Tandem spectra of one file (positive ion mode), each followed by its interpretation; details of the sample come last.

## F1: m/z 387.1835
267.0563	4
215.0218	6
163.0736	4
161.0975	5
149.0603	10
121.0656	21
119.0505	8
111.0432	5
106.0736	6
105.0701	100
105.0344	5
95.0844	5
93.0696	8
C22H27O6+; most likely C22H26O6 as [M+H]+. No structure assigned. (p = 0.90). Retention 5.3 min.
Ranked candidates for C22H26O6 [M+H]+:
51% Cc1ccc(C2OC3COC(c4ccc(C)cc4)OC3C(C(O)CO)O2)cc1
5% Cc1ccc(C2OCC(C3OC(c4ccc(C)cc4)OC3C(O)CO)O2)cc1
4% Cc1ccc(C2OCC(C(O)C(O)C3COC(c4ccc(C)cc4)O3)O2)cc1
40% something else
Fragment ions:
161.0975 = C11H13O+
149.0603 = C9H9O2+
121.0656 = C8H9O+
119.0505 = C8H7O+
111.0432 = C6H7O2+
105.0701 = C8H9+
105.0344 = C7H5O+
95.0844 = C7H11+
93.0696 = C7H9+

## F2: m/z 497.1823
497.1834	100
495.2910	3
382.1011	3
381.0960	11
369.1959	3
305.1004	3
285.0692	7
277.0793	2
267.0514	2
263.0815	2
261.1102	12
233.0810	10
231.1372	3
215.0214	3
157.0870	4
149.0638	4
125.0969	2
C25H30NaO9+; most likely C25H30O9 as [M+Na]+. No structure assigned. Class: Benzene and substituted derivatives. This scan alone may not settle the call. (p = 0.87). Retention 5.6 min.
Fragment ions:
497.1834 = C25H30NaO9+ (precursor)
381.0960 = C19H18NaO7+
267.0514 = C12H11O7+
215.0214 = C8H7O7+
157.0870 = C8H13O3+
125.0969 = C8H13O+

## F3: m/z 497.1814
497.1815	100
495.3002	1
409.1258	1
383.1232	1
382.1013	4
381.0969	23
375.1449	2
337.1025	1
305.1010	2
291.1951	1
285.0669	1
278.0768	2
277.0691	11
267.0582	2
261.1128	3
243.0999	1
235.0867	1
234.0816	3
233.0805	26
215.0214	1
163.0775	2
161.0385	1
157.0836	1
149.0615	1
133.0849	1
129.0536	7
C25H30NaO9+; most likely C25H30O9 as [M+Na]+. No structure assigned. Class: Benzene and substituted derivatives. (p = 0.89). Retention 5.7 min.
Fragment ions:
497.1815 = C25H30NaO9+ (precursor)
381.0969 = C19H18NaO7+
215.0214 = C8H7O7+
163.0775 = C10H11O2+
157.0836 = C6H14NaO3+

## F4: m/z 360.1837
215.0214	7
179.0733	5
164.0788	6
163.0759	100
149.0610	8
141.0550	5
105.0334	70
Tentatively Di(propylene glycol) dibenzoate, CC(COCC(C)OC(=O)c1ccccc1)OC(=O)c1ccccc1 (C20H22O5, [M+NH4]+). Class: Benzene and substituted derivatives. (p = 0.62). Retention 5.6 min.
Ranked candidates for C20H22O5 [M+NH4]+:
62% Di(propylene glycol) dibenzoate, CC(COCC(C)OC(=O)c1ccccc1)OC(=O)c1ccccc1
14% 2-(2-benzoyloxypropoxy)propyl benzoate, CC(COC(=O)c1ccccc1)OCC(C)OC(=O)c1ccccc1
6% 2-(1-benzoyloxypropan-2-yloxy)propyl benzoate, CC(COC(=O)c1ccccc1)OC(C)COC(=O)c1ccccc1
4% 3-(3-benzoyloxypropoxy)propyl benzoate, O=C(OCCCOCCCOC(=O)c1ccccc1)c1ccccc1
14% something else
Fragment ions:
163.0759 = C10H11O2+
149.0610 = C9H9O2+
141.0550 = C7H9O3+
105.0334 = C7H5O+

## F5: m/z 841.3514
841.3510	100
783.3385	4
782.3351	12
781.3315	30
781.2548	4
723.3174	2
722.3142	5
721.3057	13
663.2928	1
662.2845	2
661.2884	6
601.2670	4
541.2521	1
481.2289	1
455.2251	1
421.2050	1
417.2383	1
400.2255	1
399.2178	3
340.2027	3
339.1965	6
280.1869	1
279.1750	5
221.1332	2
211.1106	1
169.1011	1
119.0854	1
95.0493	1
Losses from the precursor: C2H4O2 to 781.3315, C6H12O6 to 661.2884. Formula: undetermined. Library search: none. Retention 5.7 min.

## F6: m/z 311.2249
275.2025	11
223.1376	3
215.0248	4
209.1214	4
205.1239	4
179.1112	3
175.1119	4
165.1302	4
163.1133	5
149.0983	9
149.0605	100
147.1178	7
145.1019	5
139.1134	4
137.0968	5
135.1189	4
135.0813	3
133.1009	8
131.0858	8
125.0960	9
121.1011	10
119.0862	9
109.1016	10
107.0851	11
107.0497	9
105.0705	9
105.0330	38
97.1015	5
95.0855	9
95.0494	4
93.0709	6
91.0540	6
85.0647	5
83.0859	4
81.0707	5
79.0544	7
Tentative composition C18H31O4+. (p = 0.72). Retention 5.5 min.
Fragment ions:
275.2025 = C18H27O2+ (loss of 2 H2O)
163.1133 = C11H15O+
149.0605 = C9H9O2+
147.1178 = C11H15+
145.1019 = C11H13+
137.0968 = C9H13O+
133.1009 = C10H13+
131.0858 = C10H11+
125.0960 = C8H13O+
121.1011 = C9H13+
119.0862 = C9H11+
109.1016 = C8H13+
107.0851 = C8H11+
107.0497 = C7H7O+
105.0705 = C8H9+
105.0330 = C7H5O+
97.1015 = C7H13+
95.0855 = C7H11+
93.0709 = C7H9+
91.0540 = C7H7+
85.0647 = C5H9O+
83.0859 = C6H11+
81.0707 = C6H9+
79.0544 = C6H7+

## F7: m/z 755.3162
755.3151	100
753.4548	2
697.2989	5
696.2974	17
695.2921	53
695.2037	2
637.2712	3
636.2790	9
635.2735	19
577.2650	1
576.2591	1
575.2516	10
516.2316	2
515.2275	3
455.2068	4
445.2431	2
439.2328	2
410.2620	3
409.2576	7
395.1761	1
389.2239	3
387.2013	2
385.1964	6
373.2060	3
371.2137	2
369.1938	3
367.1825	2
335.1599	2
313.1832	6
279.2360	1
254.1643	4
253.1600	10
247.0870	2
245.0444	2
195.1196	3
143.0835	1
Losses from the precursor: C2H4O2 to 695.2921, C6H12O6 to 575.2516. Formula: undetermined. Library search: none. Retention 5.5 min.

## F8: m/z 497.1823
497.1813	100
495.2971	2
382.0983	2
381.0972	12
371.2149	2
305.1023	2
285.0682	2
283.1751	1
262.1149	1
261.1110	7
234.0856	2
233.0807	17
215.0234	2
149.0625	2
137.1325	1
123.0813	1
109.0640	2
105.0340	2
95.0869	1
C25H30NaO9+; most likely C25H30O9 as [M+Na]+. No structure assigned. Class: Benzene and substituted derivatives. This scan alone may not settle the call. (p = 0.86). Retention 5.7 min.
Fragment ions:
497.1813 = C25H30NaO9+ (precursor)
381.0972 = C19H18NaO7+
137.1325 = C10H17+
123.0813 = C8H11O+
105.0340 = C7H5O+
95.0869 = C7H11+

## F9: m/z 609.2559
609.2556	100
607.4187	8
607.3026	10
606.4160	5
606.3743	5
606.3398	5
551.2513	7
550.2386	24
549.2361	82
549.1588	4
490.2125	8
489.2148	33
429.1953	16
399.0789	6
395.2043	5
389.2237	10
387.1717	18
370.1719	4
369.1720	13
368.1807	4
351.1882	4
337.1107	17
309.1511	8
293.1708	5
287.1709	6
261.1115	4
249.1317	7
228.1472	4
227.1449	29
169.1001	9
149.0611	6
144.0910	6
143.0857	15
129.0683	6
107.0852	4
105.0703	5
C28H42NaO13+; most likely C28H42O13 as [M+Na]+. No structure assigned. This scan alone may not settle the call. (p = 0.90). Retention 5.3 min.
Fragment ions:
609.2556 = C28H42NaO13+ (precursor)
429.1953 = C17H33O12+
309.1511 = C20H21O3+
293.1708 = C15H26NaO4+
249.1317 = C11H21O6+
227.1449 = C16H19O+
149.0611 = C9H9O2+
143.0857 = C11H11+
107.0852 = C8H11+
105.0703 = C8H9+

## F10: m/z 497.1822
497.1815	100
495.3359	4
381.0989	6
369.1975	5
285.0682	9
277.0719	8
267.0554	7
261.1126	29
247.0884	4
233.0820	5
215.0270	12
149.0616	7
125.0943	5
C25H30NaO9+; most likely C25H30O9 as [M+Na]+. No structure assigned. Class: Benzene and substituted derivatives. This scan alone may not settle the call. (p = 0.85). Retention 5.6 min.
Fragment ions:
497.1815 = C25H30NaO9+ (precursor)
381.0989 = C19H18NaO7+
233.0820 = C13H13O4+
149.0616 = C9H9O2+
125.0943 = C6H14NaO+

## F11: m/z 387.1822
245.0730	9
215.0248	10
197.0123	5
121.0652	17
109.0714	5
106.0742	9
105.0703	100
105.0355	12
C22H27O6+; most likely C22H26O6 as [M+H]+. No structure assigned. (p = 0.89). Retention 5.3 min.
Ranked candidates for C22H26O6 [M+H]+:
51% Cc1ccc(C2OC3COC(c4ccc(C)cc4)OC3C(C(O)CO)O2)cc1
5% Cc1ccc(C2OCC(C3OC(c4ccc(C)cc4)OC3C(O)CO)O2)cc1
4% Cc1ccc(C2OCC(C(O)C(O)C3COC(c4ccc(C)cc4)O3)O2)cc1
40% something else
Fragment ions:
121.0652 = C8H9O+
105.0703 = C8H9+
105.0355 = C7H5O+

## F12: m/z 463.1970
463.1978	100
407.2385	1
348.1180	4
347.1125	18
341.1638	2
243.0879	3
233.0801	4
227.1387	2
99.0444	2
Tentative composition C22H32NaO9+. This scan alone may not settle the call. (p = 0.80). Retention 5.4 min.
Fragment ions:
463.1978 = C22H32NaO9+ (precursor)
347.1125 = C16H20NaO7+
341.1638 = C17H25O7+
243.0879 = C11H15O6+
227.1387 = C14H20NaO+
99.0444 = C5H7O2+

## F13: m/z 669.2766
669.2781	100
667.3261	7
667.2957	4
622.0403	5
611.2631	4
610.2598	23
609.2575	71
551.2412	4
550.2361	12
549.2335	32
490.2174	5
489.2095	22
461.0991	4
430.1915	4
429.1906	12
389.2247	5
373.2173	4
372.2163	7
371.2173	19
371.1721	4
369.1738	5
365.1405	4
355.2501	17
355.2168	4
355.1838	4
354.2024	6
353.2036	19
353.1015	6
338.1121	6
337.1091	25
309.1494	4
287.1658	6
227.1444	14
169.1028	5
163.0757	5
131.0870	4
C30H46NaO15+; most likely C30H46O15 as [M+Na]+. No structure assigned. This scan alone may not settle the call. (p = 0.71). Retention 5.4 min.
Fragment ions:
669.2781 = C30H46NaO15+ (precursor)
489.2095 = C24H34NaO9+
429.1906 = C22H30NaO7+
373.2173 = C17H34NaO7+
371.2173 = C21H32NaO4+
369.1738 = C15H29O10+
287.1658 = C18H23O3+
227.1444 = C16H19O+
169.1028 = C13H13+
163.0757 = C10H11O2+
131.0870 = C10H11+

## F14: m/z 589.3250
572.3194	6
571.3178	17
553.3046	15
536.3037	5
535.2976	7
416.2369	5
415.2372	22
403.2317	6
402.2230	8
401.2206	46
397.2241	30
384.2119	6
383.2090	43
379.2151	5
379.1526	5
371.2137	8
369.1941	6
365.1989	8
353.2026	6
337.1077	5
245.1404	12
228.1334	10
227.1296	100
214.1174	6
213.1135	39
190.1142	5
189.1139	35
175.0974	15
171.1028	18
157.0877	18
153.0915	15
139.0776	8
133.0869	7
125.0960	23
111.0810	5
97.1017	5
Tentative composition C29H49O12+. Retention 5.6 min.
Fragment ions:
571.3178 = C29H47O11+ (loss of H2O)
553.3046 = C29H45O10+ (loss of 2 H2O)
415.2372 = C21H35O8+
403.2317 = C20H35O8+
401.2206 = C20H33O8+
397.2241 = C21H33O7+
383.2090 = C20H31O7+
379.2151 = C21H31O6+
369.1941 = C19H29O7+
365.1989 = C20H29O6+
245.1404 = C12H21O5+
227.1296 = C12H19O4+
213.1135 = C11H17O4+
189.1139 = C9H17O4+
175.0974 = C8H15O4+
171.1028 = C9H15O3+
157.0877 = C8H13O3+
153.0915 = C9H13O2+
133.0869 = C6H13O3+
125.0960 = C8H13O+
111.0810 = C7H11O+
97.1017 = C7H13+

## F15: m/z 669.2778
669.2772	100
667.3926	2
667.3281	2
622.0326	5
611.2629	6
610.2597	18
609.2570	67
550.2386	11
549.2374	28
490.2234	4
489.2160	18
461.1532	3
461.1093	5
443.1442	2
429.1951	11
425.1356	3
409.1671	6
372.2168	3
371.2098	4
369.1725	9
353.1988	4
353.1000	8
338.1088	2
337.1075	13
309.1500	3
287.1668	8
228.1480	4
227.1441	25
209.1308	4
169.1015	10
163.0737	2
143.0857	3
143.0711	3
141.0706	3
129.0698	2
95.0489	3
Tentative composition C30H46NaO15+. (p = 0.69). Retention 5.3 min.
Fragment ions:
669.2772 = C30H46NaO15+ (precursor)
429.1951 = C17H33O12+
371.2098 = C19H31O7+
369.1725 = C15H29O10+
353.1988 = C19H29O6+
287.1668 = C18H23O3+
227.1441 = C16H19O+
169.1015 = C13H13+
143.0857 = C11H11+
143.0711 = C7H11O3+
141.0706 = C11H9+

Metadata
Sample origin: Homo sapiens
Mass spectrometer: maXis
Preparation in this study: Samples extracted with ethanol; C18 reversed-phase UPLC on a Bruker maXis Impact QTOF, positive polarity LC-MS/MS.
Material: oral cavity swab
Clinical group: healthy late preterm infant
Method: C18 RP-UPLC maXis Impact positive mode
